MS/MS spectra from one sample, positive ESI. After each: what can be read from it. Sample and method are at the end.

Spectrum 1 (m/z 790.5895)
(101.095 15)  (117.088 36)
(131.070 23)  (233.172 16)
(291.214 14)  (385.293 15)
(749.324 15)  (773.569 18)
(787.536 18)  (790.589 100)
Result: Tentative composition C39H84NO14+. Another ion of the same compound would help confirm this. Elutes at 340 s.

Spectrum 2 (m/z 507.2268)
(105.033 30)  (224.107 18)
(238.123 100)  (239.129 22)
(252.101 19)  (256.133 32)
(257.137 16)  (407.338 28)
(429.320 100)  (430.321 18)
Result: Likely Asperphenamate, O=C(NC(COC(=O)C(Cc1ccccc1)NC(=O)c1ccccc1)Cc1ccccc1)c1ccccc1 (C32H30N2O4, [M+H]+). Likely class: Carboxylic acids and derivatives. Estimated probability 0.79. Elutes at 337 s.
Ranked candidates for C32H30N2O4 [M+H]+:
79% Asperphenamate, O=C(NC(COC(=O)C(Cc1ccccc1)NC(=O)c1ccccc1)Cc1ccccc1)c1ccccc1
5% Aurantiamide benzoate, O=C(NC(Cc1ccccc1)C(=O)NC(COC(=O)c1ccccc1)Cc1ccccc1)c1ccccc1
16% something else
Peaks:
105.033 C7H5O+ benzoyl
224.107 C15H14NO+ (piece *C(Cc1ccccc1)NC(=O)c1ccccc1)
238.123 C16H16NO+ (piece *CC(Cc1ccccc1)NC(=O)c1ccccc1)
252.101 C16H14NO2+
256.133 C16H18NO2+

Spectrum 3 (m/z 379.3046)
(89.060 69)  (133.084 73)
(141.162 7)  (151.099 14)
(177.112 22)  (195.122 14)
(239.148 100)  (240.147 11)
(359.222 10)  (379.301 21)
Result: Ion C20H43O6+, likely [M+H]+ of C20H42O6; structure open. A better scan would help confirm this. Estimated probability 0.77. Elutes at 341 s.
Ranked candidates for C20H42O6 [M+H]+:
27% 2-[2-[2-[2-(2-decoxyethoxy)ethoxy]ethoxy]ethoxy]ethanol, CCCCCCCCCCOCCOCCOCCOCCOCCO
11% CC(C)CCCCCCCOCCOCCOCCOCCOCCO
3% CCCCCCC(C)CCOCCOCCOCCOCCOCCO
59% something else
Peaks:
89.060 C4H9O2+
177.112 C8H17O4+
195.122 C8H19O5+
239.148 C10H23O6+
379.301 precursor

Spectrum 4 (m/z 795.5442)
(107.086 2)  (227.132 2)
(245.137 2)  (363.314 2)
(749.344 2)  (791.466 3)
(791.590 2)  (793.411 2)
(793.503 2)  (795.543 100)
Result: The ion is C39H80NaO14+. Another ion of the same compound would help confirm this. Elutes at 338 s.

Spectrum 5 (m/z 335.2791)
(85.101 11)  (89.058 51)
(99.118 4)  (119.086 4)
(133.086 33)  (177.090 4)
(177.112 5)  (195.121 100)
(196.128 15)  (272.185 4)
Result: Tentative composition C18H39O5+. A better scan would help confirm this. Elutes at 341 s.

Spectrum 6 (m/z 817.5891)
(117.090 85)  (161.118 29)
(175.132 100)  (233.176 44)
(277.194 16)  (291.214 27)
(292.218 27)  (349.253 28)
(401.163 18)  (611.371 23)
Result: Ion C41H85O15+, likely [M+H]+ of C41H84O15; structure open. Estimated probability 0.71. Elutes at 338 s.
Ranked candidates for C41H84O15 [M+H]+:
39% CCOCC(O)COC(C)COC(C)COC(C)COC(C)COC(C)COC(C)COC(C)COC(C)COC(C)COC(C)COC(C)COC(C)CO
61% something else
Peaks:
117.090 C6H13O2+
161.118 C8H17O3+
175.132 C9H19O3+
277.194 C21H25+
292.218 C22H28+•
349.253 C25H33O+
401.163 C15H29O12+

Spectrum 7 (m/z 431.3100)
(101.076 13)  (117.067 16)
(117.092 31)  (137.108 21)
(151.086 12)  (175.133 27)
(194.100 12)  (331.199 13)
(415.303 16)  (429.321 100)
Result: Small ions: 151.086 C8H11N2O+. Elutes at 337 s.

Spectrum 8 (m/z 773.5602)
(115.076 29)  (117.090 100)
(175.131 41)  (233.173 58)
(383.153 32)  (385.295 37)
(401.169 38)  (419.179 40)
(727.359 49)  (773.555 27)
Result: Tentative composition C39H81O14+. A better scan would help confirm this. Elutes at 337 s.
